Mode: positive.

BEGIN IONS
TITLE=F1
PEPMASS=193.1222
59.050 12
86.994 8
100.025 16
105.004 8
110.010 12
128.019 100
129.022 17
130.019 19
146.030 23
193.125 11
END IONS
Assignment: Best ion formula, uncertain: C12H17O2+. The call may need more than this one scan. Some main peaks are unassigned, so the spectrum may be mixed. Retention time: 357 s.

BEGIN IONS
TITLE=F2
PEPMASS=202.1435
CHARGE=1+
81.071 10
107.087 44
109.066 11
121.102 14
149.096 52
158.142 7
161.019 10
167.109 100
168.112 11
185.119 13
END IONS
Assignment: Neutral losses: NH3 to 185.119. Fragments with one fitting formula: 81.071 C6H9+. Retention time: 386 s.

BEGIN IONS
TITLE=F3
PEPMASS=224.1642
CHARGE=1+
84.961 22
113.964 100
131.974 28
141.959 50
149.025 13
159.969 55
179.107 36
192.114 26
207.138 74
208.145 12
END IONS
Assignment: Ion formula C13H22NO2+; adduct and structure open. Some main peaks are unassigned, so the spectrum may be mixed. Retention time: 364 s.

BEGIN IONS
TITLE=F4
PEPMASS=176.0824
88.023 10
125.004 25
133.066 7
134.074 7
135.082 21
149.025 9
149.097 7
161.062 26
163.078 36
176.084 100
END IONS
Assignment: Not annotated. Retention time: 433 s.

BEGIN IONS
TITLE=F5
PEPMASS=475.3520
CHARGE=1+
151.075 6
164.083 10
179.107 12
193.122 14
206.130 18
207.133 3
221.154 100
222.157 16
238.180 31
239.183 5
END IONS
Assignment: Ranked ion formulas (unconfirmed): C28H47N2O4+, score 0.27. Retention time: 429 s.

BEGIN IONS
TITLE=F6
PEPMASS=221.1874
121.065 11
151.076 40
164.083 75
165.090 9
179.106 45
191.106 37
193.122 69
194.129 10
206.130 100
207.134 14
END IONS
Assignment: Unknown. Retention time: 431 s.

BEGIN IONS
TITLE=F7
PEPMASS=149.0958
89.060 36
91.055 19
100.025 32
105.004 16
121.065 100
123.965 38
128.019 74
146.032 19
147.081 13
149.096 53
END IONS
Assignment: Likely formula C10H12O ([M+H]+, ion C10H13O+). Some main peaks are unassigned, so the spectrum may be mixed. Retention time: 432 s.

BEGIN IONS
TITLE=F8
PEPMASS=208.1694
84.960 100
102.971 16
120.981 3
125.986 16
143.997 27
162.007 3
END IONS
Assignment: Best ion formula, uncertain: C13H22NO+. This ion alone may not settle the call. Some main peaks are unassigned, so the spectrum may be mixed. Retention time: 389 s.

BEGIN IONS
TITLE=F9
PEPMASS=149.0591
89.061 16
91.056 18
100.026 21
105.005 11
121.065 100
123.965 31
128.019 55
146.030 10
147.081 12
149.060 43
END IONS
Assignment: Ion formula C9H9O2+; adduct and structure open. Retention time: 431 s.

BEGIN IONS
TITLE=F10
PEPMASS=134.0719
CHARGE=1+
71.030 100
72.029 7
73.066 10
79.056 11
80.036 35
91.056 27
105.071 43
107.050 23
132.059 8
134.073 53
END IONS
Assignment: Fragments with one fitting formula: 105.071 C8H9+, 79.056 C6H7+, 73.066 C4H9O+. Retention time: 432 s.

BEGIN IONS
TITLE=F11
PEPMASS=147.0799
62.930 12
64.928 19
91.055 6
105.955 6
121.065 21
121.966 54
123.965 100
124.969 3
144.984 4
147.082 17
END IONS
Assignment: Likely inorganic or metal-containing ion. Retention time: 432 s.

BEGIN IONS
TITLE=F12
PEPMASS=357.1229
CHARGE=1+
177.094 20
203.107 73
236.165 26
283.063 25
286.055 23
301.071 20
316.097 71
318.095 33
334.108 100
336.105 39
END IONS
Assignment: Likely metal adduct ion. Retention time: 376 s.

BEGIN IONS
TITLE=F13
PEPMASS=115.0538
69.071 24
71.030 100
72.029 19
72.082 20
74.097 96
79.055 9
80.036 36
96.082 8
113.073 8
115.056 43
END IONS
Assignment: Best ion formula, uncertain: C9H7+. This ion alone may not settle the call. Retention time: 432 s.

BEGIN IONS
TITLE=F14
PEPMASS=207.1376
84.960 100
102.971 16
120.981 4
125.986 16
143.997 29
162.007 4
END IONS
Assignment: Ion formula C13H19O2+; adduct and structure open. This ion alone may not settle the call. Some main peaks are unassigned, so the spectrum may be mixed. Retention time: 365 s.

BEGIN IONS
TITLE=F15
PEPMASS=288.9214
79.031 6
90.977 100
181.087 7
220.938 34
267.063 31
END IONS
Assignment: Likely inorganic or metal-containing ion. This scan alone may not settle the call. Retention time: 393 s.

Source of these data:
Species named by the depositors: Law enforcement seizures, Powder
Study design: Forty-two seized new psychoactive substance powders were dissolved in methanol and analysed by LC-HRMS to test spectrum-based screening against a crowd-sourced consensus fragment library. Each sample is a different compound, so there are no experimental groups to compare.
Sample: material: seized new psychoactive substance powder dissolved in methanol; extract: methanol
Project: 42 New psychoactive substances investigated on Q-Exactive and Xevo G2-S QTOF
